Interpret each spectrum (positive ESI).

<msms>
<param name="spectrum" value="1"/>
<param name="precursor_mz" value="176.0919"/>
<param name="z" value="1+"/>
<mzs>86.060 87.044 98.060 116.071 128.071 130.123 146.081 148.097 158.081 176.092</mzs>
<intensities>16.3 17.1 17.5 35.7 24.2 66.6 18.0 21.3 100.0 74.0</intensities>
<label>"C4H8NO+ (C3H6O3 lost)" "C4H7O2+ (C3H7NO2 lost)" "C5H8NO+ (C2H6O3 lost)" "C5H10NO2+ (C2H4O2 lost)" "C6H10NO2+ (CH4O2 lost)" "" "C6H12NO3+ (CH2O lost)" "C6H14NO3+ (CO lost)" "C7H12NO3+ (H2O lost)" "C7H14NO4+ (precursor)"</label>
</msms>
Tentative composition C7H14NO4+. Estimated probability 0.88. It comes off at 0.3 min.

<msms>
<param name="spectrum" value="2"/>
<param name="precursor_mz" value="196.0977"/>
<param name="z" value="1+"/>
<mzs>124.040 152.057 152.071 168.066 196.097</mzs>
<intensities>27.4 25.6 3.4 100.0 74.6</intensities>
<label>"C6H6NO2+ (C4H8O lost)" "" "" "C8H10NO3+ (C2H4 lost)" "C10H14NO3+ (precursor)"</label>
</msms>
Likely formula C10H14NO3 ([M]+, ion C10H14NO3+). Estimated probability 0.84. It comes off at 0.3 min.
Candidates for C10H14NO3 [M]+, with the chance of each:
  CCOC(=O)c1ccc[n+](CCO)c1 (in silico) 17%
  CCOC(=O)c1cc[n+](CCO)cc1 (in silico) 4%
  other 79%

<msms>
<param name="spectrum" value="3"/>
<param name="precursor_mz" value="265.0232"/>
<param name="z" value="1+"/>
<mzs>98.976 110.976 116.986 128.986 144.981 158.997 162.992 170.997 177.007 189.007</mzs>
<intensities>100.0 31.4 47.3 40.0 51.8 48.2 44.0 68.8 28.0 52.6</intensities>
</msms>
Reads as calcium adduct ion (CaC7H13O8+). Estimated probability 0.97. It comes off at 0.4 min.

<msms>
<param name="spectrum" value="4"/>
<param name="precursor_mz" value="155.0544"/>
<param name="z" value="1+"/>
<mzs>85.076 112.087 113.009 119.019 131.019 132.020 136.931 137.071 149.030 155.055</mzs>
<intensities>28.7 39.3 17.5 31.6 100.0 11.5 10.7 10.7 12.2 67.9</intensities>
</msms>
Tentative composition C3H8N4NaO2+. It comes off at 0.4 min.

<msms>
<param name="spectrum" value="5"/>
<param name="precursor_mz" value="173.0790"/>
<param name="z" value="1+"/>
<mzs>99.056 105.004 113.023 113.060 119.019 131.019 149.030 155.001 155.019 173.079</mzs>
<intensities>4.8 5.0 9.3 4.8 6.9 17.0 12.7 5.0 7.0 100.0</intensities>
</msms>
Tentative composition C6H14NaO4+. This ion alone may not settle the call. It comes off at 0.4 min.

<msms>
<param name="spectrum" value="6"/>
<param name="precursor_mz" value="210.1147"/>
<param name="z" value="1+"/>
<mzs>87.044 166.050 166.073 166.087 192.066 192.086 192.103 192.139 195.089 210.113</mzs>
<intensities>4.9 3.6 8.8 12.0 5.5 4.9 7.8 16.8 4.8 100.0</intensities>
<label>"C4H7O2+" "C8H8NO3+ (C3H8 lost)" "" "C9H12NO2+ (C2H4O lost)" "" "" "C11H14NO2+ (H2O lost)" "" "C10H13NO3+•" "C11H16NO3+ (precursor)"</label>
</msms>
The ion is C11H16NO3+. Estimated probability 0.92. It comes off at 0.4 min.

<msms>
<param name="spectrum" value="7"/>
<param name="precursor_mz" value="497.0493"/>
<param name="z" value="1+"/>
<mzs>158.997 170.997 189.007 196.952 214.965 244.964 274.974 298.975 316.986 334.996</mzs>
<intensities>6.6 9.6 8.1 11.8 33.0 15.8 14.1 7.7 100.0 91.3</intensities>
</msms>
Neutral losses: C6H10O5 to 334.996, C6H12O6 to 316.986. It comes off at 0.4 min.

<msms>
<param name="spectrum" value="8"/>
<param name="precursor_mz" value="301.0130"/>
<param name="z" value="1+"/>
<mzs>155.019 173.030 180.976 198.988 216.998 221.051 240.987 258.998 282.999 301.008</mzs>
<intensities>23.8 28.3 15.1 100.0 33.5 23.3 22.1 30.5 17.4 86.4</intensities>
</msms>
No confident match or formula. It comes off at 0.4 min.

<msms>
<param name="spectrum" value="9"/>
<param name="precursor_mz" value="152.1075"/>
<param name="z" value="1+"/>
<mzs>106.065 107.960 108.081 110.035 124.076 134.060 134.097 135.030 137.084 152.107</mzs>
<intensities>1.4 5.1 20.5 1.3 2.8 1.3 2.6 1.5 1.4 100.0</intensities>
<label>"C7H8N+ (C2H6O lost)" "" "C7H10N+ (C2H4O lost)" "" "C7H10NO+ (C2H4 lost)" "" "C9H12N+ (H2O lost)" "" "" "C9H14NO+ (precursor)"</label>
</msms>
Likely formula C9H13NO ([M+H]+, ion C9H14NO+). Estimated probability 0.86. It comes off at 0.4 min.

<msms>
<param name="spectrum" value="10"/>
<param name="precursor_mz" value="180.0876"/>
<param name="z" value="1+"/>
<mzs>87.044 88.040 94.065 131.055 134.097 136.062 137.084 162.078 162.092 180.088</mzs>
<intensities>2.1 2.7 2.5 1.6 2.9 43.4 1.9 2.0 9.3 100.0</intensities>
<label>"" "" "" "" "" "C5H6N5+ (C2H4O lost)" "" "C7H8N5+ (H2O lost)" "" "C7H10N5O+ (precursor)"</label>
</msms>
Tentative composition C7H10N5O+. Estimated probability 0.61. It comes off at 0.4 min.
Candidates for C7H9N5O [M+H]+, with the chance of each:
  2-(6-aminopurin-9-yl)ethanol, Nc1ncnc2c1ncn2CCO 29%
  2-(6-imino-7H-purin-1-yl)ethanol, N=c1c2[nH]cnc2ncn1CCO 11%
  other 60%

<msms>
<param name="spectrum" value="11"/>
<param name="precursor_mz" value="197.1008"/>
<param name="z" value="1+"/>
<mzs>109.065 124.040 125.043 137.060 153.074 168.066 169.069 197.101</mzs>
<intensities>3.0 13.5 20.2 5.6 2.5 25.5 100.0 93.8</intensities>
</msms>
The ion is C10H14NO3+. The selected precursor is its M+1 isotope peak. It comes off at 0.4 min.

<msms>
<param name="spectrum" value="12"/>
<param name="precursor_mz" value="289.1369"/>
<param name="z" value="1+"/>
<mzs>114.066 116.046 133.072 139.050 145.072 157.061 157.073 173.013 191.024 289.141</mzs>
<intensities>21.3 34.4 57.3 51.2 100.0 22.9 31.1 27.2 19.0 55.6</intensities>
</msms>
Possibly a dimer of the ion at 145.072. Low-mass fragments fit 114.066 C4H8N3O+. It comes off at 0.4 min.

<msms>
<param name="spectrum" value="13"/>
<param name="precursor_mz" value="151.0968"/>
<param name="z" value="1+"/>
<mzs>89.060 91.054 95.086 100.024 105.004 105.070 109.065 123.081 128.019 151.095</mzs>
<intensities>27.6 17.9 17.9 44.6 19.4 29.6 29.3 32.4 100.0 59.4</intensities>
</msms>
Tentative composition C6H15O4+. Much of the strong signal is not assigned to this ion. It comes off at 0.4 min.

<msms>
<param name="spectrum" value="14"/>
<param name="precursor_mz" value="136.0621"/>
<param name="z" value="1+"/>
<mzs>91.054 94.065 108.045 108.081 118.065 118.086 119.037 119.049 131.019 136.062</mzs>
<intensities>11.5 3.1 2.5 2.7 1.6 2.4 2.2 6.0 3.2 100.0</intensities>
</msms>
The ion is C5H6N5+. It comes off at 0.4 min.

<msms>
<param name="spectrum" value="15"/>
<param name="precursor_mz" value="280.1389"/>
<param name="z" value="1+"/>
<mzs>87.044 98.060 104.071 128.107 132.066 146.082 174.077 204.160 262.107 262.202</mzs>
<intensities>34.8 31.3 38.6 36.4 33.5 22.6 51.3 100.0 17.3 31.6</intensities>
<label>"C4H7O2+" "C5H8NO+" "C4H10NO2+" "C7H14NO+" "C5H10NO3+" "C6H12NO3+" "C7H12NO4+" "" "" ""</label>
</msms>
Likely formula C11H21NO7 ([M+H]+, ion C11H22NO7+). This scan alone may not settle the call. Estimated probability 0.75. It comes off at 0.4 min.
Candidates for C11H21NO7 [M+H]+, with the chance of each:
  N-(1-Deoxy-1-fructosyl)valine, CC(C)C(NCC1(O)OC(CO)C(O)C1O)C(=O)O 11%
  CC(C)C(NCC(=O)C(O)C(O)C(O)CO)C(=O)O 6%
  N-(1-deoxy-fructopyranos-1-yl)-valine betaine, CC(C)C(NCC1(O)OCC(O)C(O)C1O)C(=O)O 5%
  other 78%

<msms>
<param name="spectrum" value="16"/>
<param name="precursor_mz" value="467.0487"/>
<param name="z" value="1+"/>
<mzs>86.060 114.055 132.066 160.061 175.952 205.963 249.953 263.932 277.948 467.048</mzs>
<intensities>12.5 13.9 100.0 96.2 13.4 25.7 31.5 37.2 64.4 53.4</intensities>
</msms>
Low-mass fragments fit 160.061 C6H10NO4+, 132.066 C5H10NO3+, 114.055 C5H8NO2+, 86.060 C4H8NO+. It comes off at 0.5 min.

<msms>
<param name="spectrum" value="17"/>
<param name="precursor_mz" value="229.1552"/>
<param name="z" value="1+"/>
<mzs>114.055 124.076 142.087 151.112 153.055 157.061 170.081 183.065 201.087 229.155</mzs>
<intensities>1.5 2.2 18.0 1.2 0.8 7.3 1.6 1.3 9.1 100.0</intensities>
<label>"C5H8NO2+" "C7H10NO+" "C7H12NO2+ (C4H9NO lost)" "C10H15O+ (CH6N2O2 lost)" "" "C6H9N2O3+ (C5H12 lost)" "C8H12NO3+ (C3H9N lost)" "" "" "C11H21N2O3+ (precursor)"</label>
</msms>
Tentative composition C11H21N2O3+. Estimated probability 0.50. It comes off at 0.5 min.

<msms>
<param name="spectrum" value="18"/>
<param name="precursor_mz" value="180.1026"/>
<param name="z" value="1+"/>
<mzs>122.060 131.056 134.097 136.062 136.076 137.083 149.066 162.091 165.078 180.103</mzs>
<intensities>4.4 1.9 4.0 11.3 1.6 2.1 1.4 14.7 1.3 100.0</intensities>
<label>"C7H8NO+ (C3H6O lost)" "" "C9H12N+ (CH2O2 lost)" "" "C8H10NO+ (C2H4O lost)" "C8H11NO+•" "" "C10H12NO+ (H2O lost)" "" "C10H14NO2+ (precursor)"</label>
</msms>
Likely formula C10H13NO2 ([M+H]+, ion C10H14NO2+). Estimated probability 0.75. It comes off at 0.5 min.
Candidates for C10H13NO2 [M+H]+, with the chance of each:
  Maltoxazine, O=C1CCC2=C1N1CCCC1OC2 6%
  CC(O)=C1CC(=O)C2=C1CCCN2 4%
  other 90%

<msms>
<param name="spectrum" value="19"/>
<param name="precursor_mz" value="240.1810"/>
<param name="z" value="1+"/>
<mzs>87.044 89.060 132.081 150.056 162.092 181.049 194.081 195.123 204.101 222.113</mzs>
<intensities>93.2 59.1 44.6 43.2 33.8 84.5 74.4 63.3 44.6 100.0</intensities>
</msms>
The ion is C10H26NO5+. This scan alone may not settle the call. It comes off at 0.5 min.

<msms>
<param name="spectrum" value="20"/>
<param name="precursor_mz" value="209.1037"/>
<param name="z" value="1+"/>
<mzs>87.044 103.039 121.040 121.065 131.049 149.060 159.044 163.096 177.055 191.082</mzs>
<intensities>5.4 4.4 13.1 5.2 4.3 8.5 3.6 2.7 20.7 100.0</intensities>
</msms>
Low-mass fragments fit 87.044 C4H7O2+. It comes off at 0.5 min.

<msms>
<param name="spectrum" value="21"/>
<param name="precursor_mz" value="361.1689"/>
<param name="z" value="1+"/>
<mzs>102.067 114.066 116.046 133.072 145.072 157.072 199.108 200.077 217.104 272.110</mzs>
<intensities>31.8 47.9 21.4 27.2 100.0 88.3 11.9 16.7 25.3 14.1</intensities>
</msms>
Low-mass fragments fit 114.066 C4H8N3O+, 102.067 C3H8N3O+. It comes off at 0.5 min.

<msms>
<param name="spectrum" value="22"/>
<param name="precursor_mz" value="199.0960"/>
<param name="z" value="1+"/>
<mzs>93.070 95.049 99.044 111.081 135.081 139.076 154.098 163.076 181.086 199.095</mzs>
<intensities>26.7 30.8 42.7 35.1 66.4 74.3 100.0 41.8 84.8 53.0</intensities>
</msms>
Neutral losses: H2O to 181.086, 2 H2O to 163.076, C2H4O2 to 139.076, CH2O2 + H2O to 135.081. Low-mass fragments fit 154.098 C7H12N3O+, 135.081 C9H11O+, 111.081 C7H11O+, 99.044 C5H7O2+, 95.049 C6H7O+, 93.070 C7H9+. It comes off at 0.6 min.

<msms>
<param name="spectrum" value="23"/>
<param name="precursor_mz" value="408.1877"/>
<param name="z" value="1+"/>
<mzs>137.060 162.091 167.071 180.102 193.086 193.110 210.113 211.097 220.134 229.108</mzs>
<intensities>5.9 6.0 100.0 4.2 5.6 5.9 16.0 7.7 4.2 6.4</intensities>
<label>"C8H9O2+" "C10H12NO+" "C9H11O3+" "C10H14NO2+" "C11H13O3+" "" "C11H16NO3+" "C11H15O4+" "C13H18NO2+" "C11H17O5+"</label>
</msms>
Tentative composition C17H30NO10+. Estimated probability 0.62. It comes off at 0.6 min.
Candidates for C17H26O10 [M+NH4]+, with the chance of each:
  COc1cc(CC(O)CO)cc(OC)c1OC1OC(CO)C(O)C(O)C1O 21%
  other 79%

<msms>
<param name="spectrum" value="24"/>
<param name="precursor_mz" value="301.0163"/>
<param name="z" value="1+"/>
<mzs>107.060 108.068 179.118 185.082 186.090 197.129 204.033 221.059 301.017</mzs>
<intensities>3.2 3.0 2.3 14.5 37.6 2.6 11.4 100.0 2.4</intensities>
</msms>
Ranked ion formulas (unconfirmed): C10H10ClN4O3S+ (score 0.37, explains 90%). Neutral losses: SO3 to 221.059. It comes off at 0.6 min.

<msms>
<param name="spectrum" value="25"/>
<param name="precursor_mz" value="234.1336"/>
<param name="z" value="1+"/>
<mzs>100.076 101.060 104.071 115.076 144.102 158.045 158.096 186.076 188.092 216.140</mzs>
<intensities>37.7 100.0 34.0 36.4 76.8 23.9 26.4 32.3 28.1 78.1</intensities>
<label>"C5H10NO+" "C5H9O2+" "C4H10NO2+" "C6H11O2+" "C7H14NO2+ (C3H6O3 lost)" "" "" "C8H12NO4+ (C2H8O lost)" "C8H14NO4+ (C2H6O lost)" ""</label>
</msms>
Likely formula C10H19NO5 ([M+H]+, ion C10H20NO5+). This scan alone may not settle the call. Estimated probability 0.77. It comes off at 0.6 min.
Candidates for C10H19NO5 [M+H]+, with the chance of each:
  Hopantenic acid, CC(C)(CO)C(O)C(=O)NCCCC(=O)O 9%
  CC(O)C(NC(=O)CCCCCO)C(=O)O (in silico) 5%
  other 86%

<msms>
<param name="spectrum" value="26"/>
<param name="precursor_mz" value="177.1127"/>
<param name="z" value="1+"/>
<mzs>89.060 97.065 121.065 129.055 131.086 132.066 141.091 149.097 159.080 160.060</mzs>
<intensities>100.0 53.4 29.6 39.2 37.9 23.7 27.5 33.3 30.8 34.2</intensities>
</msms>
Possibly a dimer of the ion at 89.060. Neutral losses: 2 H2O to 141.091. Low-mass fragments fit 132.066 C5H10NO3+, 89.060 C4H9O2+. Often a marker: 89.060 (polyethylene glycol unit); isomers are possible. It comes off at 0.6 min.

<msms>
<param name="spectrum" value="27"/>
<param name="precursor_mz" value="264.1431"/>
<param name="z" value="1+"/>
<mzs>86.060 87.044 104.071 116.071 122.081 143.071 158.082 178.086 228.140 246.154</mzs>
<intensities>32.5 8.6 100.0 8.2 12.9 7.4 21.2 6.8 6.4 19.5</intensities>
<label>"C4H8NO+" "C4H7O2+" "C4H10NO2+" "C5H10NO2+" "C4H12NO3+" "C7H11O3+" "C7H12NO3+" "C10H12NO2+ (CH10O4 lost)" "" ""</label>
</msms>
Tentative composition C11H22NO6+. Estimated probability 0.69. It comes off at 0.6 min.

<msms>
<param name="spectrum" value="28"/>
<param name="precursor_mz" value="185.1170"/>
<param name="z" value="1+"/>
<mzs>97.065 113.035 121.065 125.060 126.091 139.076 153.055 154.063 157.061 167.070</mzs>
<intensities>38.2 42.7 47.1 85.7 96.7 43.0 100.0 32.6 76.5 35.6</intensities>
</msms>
Tentative composition C10H17O3+. This scan alone may not settle the call. It comes off at 0.6 min.

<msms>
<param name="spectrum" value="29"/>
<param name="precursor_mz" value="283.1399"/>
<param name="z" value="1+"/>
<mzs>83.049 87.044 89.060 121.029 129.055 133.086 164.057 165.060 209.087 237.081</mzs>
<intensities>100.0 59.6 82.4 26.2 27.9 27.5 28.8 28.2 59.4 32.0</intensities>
<label>"C5H7O+" "C4H7O2+" "C4H9O2+" "C7H5O2+" "C6H9O3+" "C6H13O3+" "" "" "" ""</label>
</msms>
Tentative composition C11H23O8+. This ion alone may not settle the call. Estimated probability 0.63. It comes off at 0.6 min.

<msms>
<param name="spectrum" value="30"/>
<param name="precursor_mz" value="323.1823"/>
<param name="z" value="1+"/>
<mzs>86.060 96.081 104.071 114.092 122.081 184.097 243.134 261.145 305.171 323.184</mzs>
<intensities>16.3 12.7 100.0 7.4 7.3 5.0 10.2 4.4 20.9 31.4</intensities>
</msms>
Ranked ion formulas (unconfirmed): C13H27N2O7+ (score 0.86, explains 74%); C14H31N2O2S2+ (score 0.08, explains 54%). If right, neutral C13H26N2O7, [M+H]+. If C13H27N2O7+: main product ions: 305.171 C13H25N2O6+, 261.145 C11H21N2O5+, 243.134 C11H19N2O4+, 122.081 C4H12NO3+, 114.092 C6H12NO+, 104.071 C4H10NO2+, 96.081 C6H10N+, 86.060 C4H8NO+. Neutral losses: H2O to 305.171. It comes off at 0.7 min.

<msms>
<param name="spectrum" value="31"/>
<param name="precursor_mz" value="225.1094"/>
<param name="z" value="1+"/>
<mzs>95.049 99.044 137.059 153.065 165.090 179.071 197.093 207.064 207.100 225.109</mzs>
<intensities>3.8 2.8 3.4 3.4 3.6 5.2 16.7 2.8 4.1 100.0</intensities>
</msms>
Tentative composition C10H18NaO4+. This scan alone may not settle the call. It comes off at 0.7 min.

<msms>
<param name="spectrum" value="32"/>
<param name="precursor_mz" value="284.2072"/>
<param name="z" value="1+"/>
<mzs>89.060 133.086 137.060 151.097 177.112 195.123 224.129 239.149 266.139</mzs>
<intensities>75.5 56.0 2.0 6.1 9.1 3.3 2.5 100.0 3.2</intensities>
<label>"C4H9O2+" "C6H13O3+" "" "C6H15O4+" "" "" "" "C10H23O6+ (C2H7N lost)" ""</label>
</msms>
[M+NH4]+ of C12H26O6; best candidate, uncertain: 3,6,9,12,15-Pentaoxaheptadecan-1-ol, CCOCCOCCOCCOCCOCCO. Estimated probability 0.55. It comes off at 0.7 min.
Candidates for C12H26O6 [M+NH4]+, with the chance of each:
  3,6,9,12,15-Pentaoxaheptadecan-1-ol, CCOCCOCCOCCOCCOCCO 55%
  other 45%

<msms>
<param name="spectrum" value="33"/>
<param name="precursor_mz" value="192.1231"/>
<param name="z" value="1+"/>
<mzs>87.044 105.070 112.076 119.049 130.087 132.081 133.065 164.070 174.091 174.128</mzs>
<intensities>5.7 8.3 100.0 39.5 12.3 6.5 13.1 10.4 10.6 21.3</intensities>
<label>"C4H7O2+" "" "C6H10NO+ (C2H8O3 lost)" "" "C6H12NO2+ (C2H6O2 lost)" "" "" "" "" ""</label>
</msms>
Tentative composition C8H18NO4+. Estimated probability 0.68. It comes off at 0.8 min.
Candidates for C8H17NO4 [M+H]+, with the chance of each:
  4-[2-(2-hydroxyethoxy)ethylamino]butanoic acid, O=C(O)CCCNCCOCCO 44%
  CC(C)C(NC(C)C(O)O)C(=O)O 9%
  other 47%

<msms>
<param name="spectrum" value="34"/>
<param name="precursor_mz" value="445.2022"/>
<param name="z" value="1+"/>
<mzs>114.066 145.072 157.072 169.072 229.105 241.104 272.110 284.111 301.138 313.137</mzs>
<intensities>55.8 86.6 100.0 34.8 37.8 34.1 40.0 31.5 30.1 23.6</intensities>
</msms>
Ranked ion formulas (unconfirmed): C21H29N6O3S+ (score 0.50, explains 96%). Low-mass fragments fit 169.072 C6H9N4O2+, 114.066 C4H8N3O+. It comes off at 0.8 min.

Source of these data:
Source given for the study: Homo sapiens
Instrument: Q Exactive
Preparation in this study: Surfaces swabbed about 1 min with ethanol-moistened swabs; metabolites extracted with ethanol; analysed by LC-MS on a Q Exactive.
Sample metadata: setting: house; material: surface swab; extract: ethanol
Title: Homechem LCMS data
Keywords: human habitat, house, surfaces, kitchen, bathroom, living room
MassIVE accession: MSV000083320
